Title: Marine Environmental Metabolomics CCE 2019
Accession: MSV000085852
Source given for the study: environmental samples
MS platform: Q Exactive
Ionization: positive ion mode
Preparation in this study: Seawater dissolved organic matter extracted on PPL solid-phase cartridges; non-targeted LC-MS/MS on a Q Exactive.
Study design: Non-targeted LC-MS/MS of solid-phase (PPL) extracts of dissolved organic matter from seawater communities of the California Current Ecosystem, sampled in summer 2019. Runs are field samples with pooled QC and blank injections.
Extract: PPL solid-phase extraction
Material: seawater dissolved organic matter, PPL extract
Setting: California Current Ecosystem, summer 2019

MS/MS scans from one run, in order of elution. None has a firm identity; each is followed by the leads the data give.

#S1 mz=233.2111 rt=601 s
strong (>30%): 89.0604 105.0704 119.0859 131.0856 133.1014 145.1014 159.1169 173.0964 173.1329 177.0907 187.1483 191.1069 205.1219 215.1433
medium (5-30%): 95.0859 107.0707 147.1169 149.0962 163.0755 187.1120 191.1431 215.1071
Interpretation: Best ion formula, uncertain: C13H29O3+.

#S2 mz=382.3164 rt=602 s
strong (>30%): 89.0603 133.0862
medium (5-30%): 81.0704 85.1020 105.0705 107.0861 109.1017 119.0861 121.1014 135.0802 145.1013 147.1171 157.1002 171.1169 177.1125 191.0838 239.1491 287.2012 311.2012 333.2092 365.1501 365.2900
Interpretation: C19H44NO6+; most likely C19H40O6 as [M+NH4]+. No structure assigned. Likely class: Organooxygen compounds. A better scan would help confirm this. Estimated probability 0.92.
Assigned peaks: m/z 365.2900 C19H41O6+ | m/z 239.1491 C10H23O6+ | m/z 177.1125 C8H17O4+ | m/z 171.1169 C13H15+ | m/z 147.1171 C11H15+ | m/z 145.1013 C11H13+ | m/z 135.0802 C9H11O+ | m/z 133.0862 C6H13O3+ | m/z 121.1014 C9H13+ | m/z 119.0861 C9H11+ | m/z 109.1017 C8H13+ | m/z 107.0861 C8H11+ | m/z 105.0705 C8H9+ | m/z 89.0603 C4H9O2+ | m/z 85.1020 C6H13+ | m/z 81.0704 C6H9+

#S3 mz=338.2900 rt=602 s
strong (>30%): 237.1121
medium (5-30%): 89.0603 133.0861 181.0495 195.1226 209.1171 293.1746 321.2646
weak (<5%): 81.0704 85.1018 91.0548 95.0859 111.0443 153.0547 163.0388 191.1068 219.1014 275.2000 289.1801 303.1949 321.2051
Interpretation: C17H40NO5+; most likely C17H36O5 as [M+NH4]+. No structure assigned. Much of the strong signal is not assigned to this ion.

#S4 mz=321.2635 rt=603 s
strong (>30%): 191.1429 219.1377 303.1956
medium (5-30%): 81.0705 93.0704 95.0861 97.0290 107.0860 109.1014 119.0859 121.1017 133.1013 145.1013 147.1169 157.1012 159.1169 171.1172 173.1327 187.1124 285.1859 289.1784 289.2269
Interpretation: Composition C17H37O5+; not identified further. A better scan would help confirm this.

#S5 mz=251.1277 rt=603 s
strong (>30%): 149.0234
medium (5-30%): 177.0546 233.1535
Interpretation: C14H19O4+; most likely C14H18O4 as [M+H]+. No structure assigned. Likely class: Benzene and substituted derivatives. Estimated probability 0.99.
Ranked candidates for C14H18O4 [M+H]+: 2-O-butyl 1-O-ethyl benzene-1,2-dicarboxylate, CCCCOC(=O)c1ccccc1C(=O)OCC: 30% | 1-O-ethyl 2-O-(2-methylpropyl) benzene-1,2-dicarboxylate, CCOC(=O)c1ccccc1C(=O)OCC(C)C: 4% | none of these: 66%
Assigned peaks: m/z 177.0546 C10H9O3+ | m/z 149.0234 C8H5O3+

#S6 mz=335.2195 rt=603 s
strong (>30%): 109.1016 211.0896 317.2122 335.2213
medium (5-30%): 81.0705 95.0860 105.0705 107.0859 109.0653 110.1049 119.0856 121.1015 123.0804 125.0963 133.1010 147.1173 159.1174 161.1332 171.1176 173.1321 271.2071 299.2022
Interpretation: Best ion formula, uncertain: C18H32NaO4+. This ion alone may not settle the call. Estimated probability 0.75.
Assigned peaks: m/z 335.2213 precursor | m/z 173.1321 C13H17+ | m/z 171.1176 C13H15+ | m/z 161.1332 C12H17+ | m/z 159.1174 C12H15+ | m/z 147.1173 C11H15+ | m/z 133.1010 C10H13+ | m/z 125.0963 C8H13O+ | m/z 123.0804 C8H11O+ | m/z 121.1015 C9H13+ | m/z 119.0856 C9H11+ | m/z 109.1016 C8H13+ | m/z 109.0653 C7H9O+ | m/z 107.0859 C8H11+ | m/z 105.0705 C8H9+ | m/z 95.0860 C7H11+ | m/z 81.0705 C6H9+

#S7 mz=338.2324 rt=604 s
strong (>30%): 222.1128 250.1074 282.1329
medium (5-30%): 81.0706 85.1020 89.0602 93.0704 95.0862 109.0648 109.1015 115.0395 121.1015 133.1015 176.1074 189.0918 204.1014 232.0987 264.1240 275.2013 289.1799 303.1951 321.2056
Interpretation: Best ion formula, uncertain: C19H32NO4+.

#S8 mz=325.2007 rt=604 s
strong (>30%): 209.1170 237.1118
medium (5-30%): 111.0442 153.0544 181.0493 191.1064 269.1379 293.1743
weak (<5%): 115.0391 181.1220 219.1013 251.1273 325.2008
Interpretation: C18H29O5+; most likely C18H28O5 as [M+H]+. No structure assigned.

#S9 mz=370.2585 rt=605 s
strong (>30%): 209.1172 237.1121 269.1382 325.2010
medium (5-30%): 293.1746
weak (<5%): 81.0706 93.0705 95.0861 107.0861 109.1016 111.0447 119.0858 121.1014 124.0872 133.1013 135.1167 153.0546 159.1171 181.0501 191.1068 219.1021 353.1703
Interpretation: Best ion formula, uncertain: C20H36NO5+.

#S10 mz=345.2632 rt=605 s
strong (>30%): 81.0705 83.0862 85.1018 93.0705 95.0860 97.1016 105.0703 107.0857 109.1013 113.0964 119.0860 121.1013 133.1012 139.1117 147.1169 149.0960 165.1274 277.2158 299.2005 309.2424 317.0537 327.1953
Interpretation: Composition C19H37O5+; not identified further. Estimated probability 0.98.
Assigned peaks: m/z 165.1274 C11H17O+ | m/z 149.0960 C10H13O+ | m/z 147.1169 C11H15+ | m/z 139.1117 C9H15O+ | m/z 133.1012 C10H13+ | m/z 121.1013 C9H13+ | m/z 119.0860 C9H11+ | m/z 113.0964 C7H13O+ | m/z 109.1013 C8H13+ | m/z 107.0857 C8H11+ | m/z 105.0703 C8H9+ | m/z 97.1016 C7H13+ | m/z 95.0860 C7H11+ | m/z 93.0705 C7H9+ | m/z 85.1018 C6H13+ | m/z 83.0862 C6H11+ | m/z 81.0705 C6H9+

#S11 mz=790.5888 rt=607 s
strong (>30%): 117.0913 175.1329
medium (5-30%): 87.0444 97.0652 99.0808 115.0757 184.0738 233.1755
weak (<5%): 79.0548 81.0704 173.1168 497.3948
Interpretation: [M+NH4]+ of C39H80O14, probably CC(O)COC(C)COC(C)COC(C)COC(C)COC(C)COC(C)COC(C)COC(C)COC(C)COC(C)COC(C)COC(C)CO. Likely class: Organooxygen compounds. Estimated probability 0.75.
Ranked candidates for C39H80O14 [M+NH4]+: CC(O)COC(C)COC(C)COC(C)COC(C)COC(C)COC(C)COC(C)COC(C)COC(C)COC(C)COC(C)COC(C)CO: 75% | none of these: 25%
Assigned peaks: m/z 233.1755 C12H25O4+ | m/z 184.0738 C9H12O4+• | m/z 175.1329 C9H19O3+ | m/z 117.0913 C6H13O2+ | m/z 115.0757 C6H11O2+ | m/z 99.0808 C6H11O+ | m/z 97.0652 C6H9O+ | m/z 87.0444 C4H7O2+

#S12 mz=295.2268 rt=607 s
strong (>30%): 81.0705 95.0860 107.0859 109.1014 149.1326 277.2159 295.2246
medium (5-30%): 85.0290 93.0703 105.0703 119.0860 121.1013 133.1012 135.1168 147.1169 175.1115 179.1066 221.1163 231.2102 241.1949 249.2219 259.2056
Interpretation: Composition C18H31O3+; not identified further. Estimated probability 1.00.
Assigned peaks: m/z 295.2246 precursor | m/z 259.2056 C18H27O+ | m/z 249.2219 C17H29O+ | m/z 179.1066 C11H15O2+ | m/z 149.1326 C11H17+ | m/z 147.1169 C11H15+ | m/z 135.1168 C10H15+ | m/z 133.1012 C10H13+ | m/z 121.1013 C9H13+ | m/z 119.0860 C9H11+ | m/z 109.1014 C8H13+ | m/z 107.0859 C8H11+ | m/z 105.0703 C8H9+ | m/z 95.0860 C7H11+ | m/z 93.0703 C7H9+ | m/z 85.0290 C4H5O2+ | m/z 81.0705 C6H9+

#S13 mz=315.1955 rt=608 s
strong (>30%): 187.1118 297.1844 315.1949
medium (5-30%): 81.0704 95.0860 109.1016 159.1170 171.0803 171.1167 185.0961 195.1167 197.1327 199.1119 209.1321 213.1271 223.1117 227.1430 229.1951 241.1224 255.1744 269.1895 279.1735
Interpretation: [M+H]+ of C20H26O3; a weak lead is CC(C)c1ccc2c(c1)C(=O)CC1C(C)(C(=O)O)CCCC21C or something close to it. Likely class: Prenol lipids. Estimated probability 0.57.
Ranked candidates for C20H26O3 [M+H]+: CC(C)c1ccc2c(c1)C(=O)CC1C(C)(C(=O)O)CCCC21C: 46% | CC(C)c1ccc2c(c1)C(=O)CC1C(C)(OC=O)CCCC21C: 8% | 12-Oxograndiflorenic acid, C=C1CC23CCC4C(C)(C(=O)O)CCCC4(C)C2=CC(=O)C1C3: 6% | CC(C)c1ccc2c(c1)CC(=O)C1C(C)(C(=O)O)CCCC21C: 5% | CC(C)c1ccc2c(c1)C(=O)CC1(C)C(C(=O)O)CCCC21C: 4% | none of these: 31%
Assigned peaks: m/z 315.1949 precursor | m/z 255.1744 C18H23O+ | m/z 241.1224 C16H17O2+ | m/z 229.1951 C17H25+ | m/z 227.1430 C16H19O+ | m/z 199.1119 C14H15O+ | m/z 197.1327 C15H17+ | m/z 195.1167 C15H15+ | m/z 187.1118 C13H15O+ | m/z 185.0961 C13H13O+ | m/z 171.1167 C13H15+ | m/z 171.0803 C12H11O+ | m/z 159.1170 C12H15+ | m/z 109.1016 C8H13+ | m/z 95.0860 C7H11+ | m/z 81.0704 C6H9+

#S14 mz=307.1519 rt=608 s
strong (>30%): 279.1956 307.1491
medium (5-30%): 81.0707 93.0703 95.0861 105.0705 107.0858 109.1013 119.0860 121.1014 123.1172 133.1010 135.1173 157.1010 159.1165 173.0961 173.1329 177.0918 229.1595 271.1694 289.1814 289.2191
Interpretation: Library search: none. No confident formula. Fragments with one fitting formula: 135.1173 C10H15+, 123.1172 C9H15+, 121.1014 C9H13+, 119.0860 C9H11+, 109.1013 C8H13+, 107.0858 C8H11+, 105.0705 C8H9+, 95.0861 C7H11+, 93.0703 C7H9+.

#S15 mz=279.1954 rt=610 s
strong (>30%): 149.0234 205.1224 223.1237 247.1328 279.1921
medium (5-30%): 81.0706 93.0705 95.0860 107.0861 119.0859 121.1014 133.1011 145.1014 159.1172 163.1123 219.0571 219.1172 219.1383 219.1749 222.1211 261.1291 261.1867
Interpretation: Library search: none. No confident formula. Precursor loses H2O to 261.1867, C2H4O2 to 219.1749. Fragments with one fitting formula: 163.1123 C11H15O+, 159.1172 C12H15+, 145.1014 C11H13+, 121.1014 C9H13+, 119.0859 C9H11+, 107.0861 C8H11+, 95.0860 C7H11+, 93.0705 C7H9+, 81.0706 C6H9+.

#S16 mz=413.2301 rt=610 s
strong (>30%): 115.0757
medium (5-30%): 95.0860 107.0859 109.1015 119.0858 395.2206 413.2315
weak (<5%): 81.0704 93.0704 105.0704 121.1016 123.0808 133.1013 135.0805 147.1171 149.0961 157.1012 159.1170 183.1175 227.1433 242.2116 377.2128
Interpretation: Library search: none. Candidate ion formulas, none certain: C18H38O8P+ (92% of fragment height); C23H34NaO5+ (92% of fragment height). Top candidate: [M+H]+ of C18H37O8P. Under C18H38O8P+: peaks explained: 395.2206 C18H36O7P+, 227.1433 C16H19O+, 133.1013 C10H13+, 121.1016 C9H13+, 119.0858 C9H11+, 115.0757 C6H11O2+, 109.1015 C8H13+, 107.0859 C8H11+, 95.0860 C7H11+, 81.0704 C6H9+.

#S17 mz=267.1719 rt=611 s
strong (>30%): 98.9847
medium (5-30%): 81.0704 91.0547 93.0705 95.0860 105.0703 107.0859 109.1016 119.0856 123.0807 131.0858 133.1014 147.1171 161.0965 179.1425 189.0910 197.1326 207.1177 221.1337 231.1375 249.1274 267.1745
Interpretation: [M+H]+ of C12H27O4P; best candidate, uncertain: Tributyl phosphate, CCCCOP(=O)(OCCCC)OCCCC. A better scan would help confirm this. Estimated probability 0.61.
Ranked candidates for C12H27O4P [M+H]+: Tributyl phosphate, CCCCOP(=O)(OCCCC)OCCCC: 61% | Triisobutyl phosphate, CC(C)COP(=O)(OCC(C)C)OCC(C)C: 3% | none of these: 36%
Assigned peaks: m/z 267.1745 precursor | m/z 147.1171 C11H15+ | m/z 133.1014 C10H13+ | m/z 131.0858 C10H11+ | m/z 123.0807 C8H11O+ | m/z 119.0856 C9H11+ | m/z 109.1016 C8H13+ | m/z 107.0859 C8H11+ | m/z 105.0703 C8H9+ | m/z 98.9847 H4O4P+ | m/z 95.0860 C7H11+ | m/z 93.0705 C7H9+ | m/z 91.0547 C7H7+ | m/z 81.0704 C6H9+

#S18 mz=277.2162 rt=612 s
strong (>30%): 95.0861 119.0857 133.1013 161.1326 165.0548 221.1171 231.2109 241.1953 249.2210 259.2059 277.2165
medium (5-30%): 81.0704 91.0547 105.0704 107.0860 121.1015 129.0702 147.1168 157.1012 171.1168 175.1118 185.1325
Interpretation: Composition C18H29O2+; not identified further. Estimated probability 1.00.
Assigned peaks: m/z 277.2165 precursor | m/z 259.2059 C18H27O+ | m/z 241.1953 C18H25+ | m/z 231.2109 C17H27+ | m/z 175.1118 C12H15O+ | m/z 161.1326 C12H17+ | m/z 147.1168 C11H15+ | m/z 133.1013 C10H13+ | m/z 129.0702 C10H9+ | m/z 121.1015 C9H13+ | m/z 119.0857 C9H11+ | m/z 107.0860 C8H11+ | m/z 105.0704 C8H9+ | m/z 95.0861 C7H11+ | m/z 91.0547 C7H7+ | m/z 81.0704 C6H9+

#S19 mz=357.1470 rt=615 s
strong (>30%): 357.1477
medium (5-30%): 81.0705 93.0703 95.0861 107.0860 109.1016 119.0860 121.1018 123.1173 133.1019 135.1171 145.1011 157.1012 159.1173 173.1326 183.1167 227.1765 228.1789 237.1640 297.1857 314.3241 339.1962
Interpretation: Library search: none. No confident formula. Fragments with one fitting formula: 173.1326 C13H17+, 159.1173 C12H15+, 157.1012 C12H13+, 135.1171 C10H15+, 133.1019 C10H13+, 123.1173 C9H15+, 121.1018 C9H13+, 119.0860 C9H11+, 109.1016 C8H13+, 107.0860 C8H11+, 95.0861 C7H11+, 93.0703 C7H9+, 81.0705 C6H9+.

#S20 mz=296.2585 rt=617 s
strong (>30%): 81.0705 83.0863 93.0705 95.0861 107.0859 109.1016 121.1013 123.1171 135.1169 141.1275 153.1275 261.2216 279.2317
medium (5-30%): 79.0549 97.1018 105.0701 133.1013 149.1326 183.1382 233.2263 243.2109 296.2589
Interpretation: Tentatively the lipid FA 18:2;O amide (C18H33NO2, [M+H]+). Estimated probability 0.54.
Assigned peaks: m/z 296.2589 precursor | m/z 261.2216 C18H29O+ | m/z 243.2109 C18H27+ | m/z 233.2263 C17H29+ | m/z 183.1382 C11H19O2+ | m/z 153.1275 C10H17O+ | m/z 149.1326 C11H17+ | m/z 141.1275 C9H17O+ | m/z 135.1169 C10H15+ | m/z 133.1013 C10H13+ | m/z 123.1171 C9H15+ | m/z 121.1013 C9H13+ | m/z 109.1016 C8H13+ | m/z 107.0859 C8H11+ | m/z 105.0701 C8H9+ | m/z 97.1018 C7H13+ | m/z 95.0861 C7H11+ | m/z 93.0705 C7H9+ | m/z 83.0863 C6H11+ | m/z 81.0705 C6H9+ | m/z 79.0549 C6H7+

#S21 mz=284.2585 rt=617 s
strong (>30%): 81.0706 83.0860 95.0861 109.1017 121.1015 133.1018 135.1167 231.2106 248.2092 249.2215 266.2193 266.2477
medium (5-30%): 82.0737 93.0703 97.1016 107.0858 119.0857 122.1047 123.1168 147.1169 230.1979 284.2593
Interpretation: Best ion formula, uncertain: C17H34NO2+. Estimated probability 0.79.
Assigned peaks: m/z 284.2593 precursor | m/z 249.2215 C17H29O+ | m/z 231.2106 C17H27+ | m/z 147.1169 C11H15+ | m/z 135.1167 C10H15+ | m/z 133.1018 C10H13+ | m/z 123.1168 C9H15+ | m/z 121.1015 C9H13+ | m/z 119.0857 C9H11+ | m/z 109.1017 C8H13+ | m/z 107.0858 C8H11+ | m/z 97.1016 C7H13+ | m/z 95.0861 C7H11+ | m/z 93.0703 C7H9+ | m/z 83.0860 C6H11+ | m/z 81.0706 C6H9+

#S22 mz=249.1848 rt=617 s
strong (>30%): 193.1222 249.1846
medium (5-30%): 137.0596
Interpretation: [M+H]+ of C16H24O2, probably 3',5'-Bis(tert-butyl)-4'-hydroxyacetophenone, CC(=O)c1cc(C(C)(C)C)c(O)c(C(C)(C)C)c1. Estimated probability 0.86.
Ranked candidates for C16H24O2 [M+H]+: 3',5'-Bis(tert-butyl)-4'-hydroxyacetophenone, CC(=O)c1cc(C(C)(C)C)c(O)c(C(C)(C)C)c1: 86% | 1-(3,5-dibutyl-4-hydroxyphenyl)ethanone, CCCCc1cc(C(C)=O)cc(CCCC)c1O: 4% | none of these: 10%
Assigned peaks: m/z 249.1846 precursor | m/z 193.1222 C12H17O2+ | m/z 137.0596 C8H9O2+
